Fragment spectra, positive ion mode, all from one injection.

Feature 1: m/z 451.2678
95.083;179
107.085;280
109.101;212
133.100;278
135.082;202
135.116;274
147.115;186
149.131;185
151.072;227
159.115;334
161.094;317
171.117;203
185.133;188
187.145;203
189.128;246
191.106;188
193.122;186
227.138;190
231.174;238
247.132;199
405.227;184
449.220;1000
Losses from the precursor: C2H6O to 405.227. By mass alone: 171.117 C13H15+, 135.116 C10H15+, 109.101 C8H13+, 107.085 C8H11+. tR 4.1 min.

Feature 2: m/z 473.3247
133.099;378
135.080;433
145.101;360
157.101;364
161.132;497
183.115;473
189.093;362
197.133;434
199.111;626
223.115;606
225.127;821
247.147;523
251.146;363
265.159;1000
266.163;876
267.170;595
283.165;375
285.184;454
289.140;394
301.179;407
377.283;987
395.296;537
Tentative composition C29H45O5+. A better scan would help confirm this. tR 4.1 min.

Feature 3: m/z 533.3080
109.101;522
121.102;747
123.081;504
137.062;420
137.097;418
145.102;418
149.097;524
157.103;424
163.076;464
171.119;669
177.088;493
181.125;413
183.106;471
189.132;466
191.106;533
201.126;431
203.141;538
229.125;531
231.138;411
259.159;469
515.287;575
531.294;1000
Tentative composition C28H46NaO8+. A better scan would help confirm this. tR 4.1 min.

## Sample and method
Organism or sample type: Atta texana
Mass spectrometer: maXis
Method: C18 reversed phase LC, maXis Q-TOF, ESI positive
Setting: fungus garden layer D
Material: fungus garden
Extract: dichloromethane-methanol (2:1)
Study: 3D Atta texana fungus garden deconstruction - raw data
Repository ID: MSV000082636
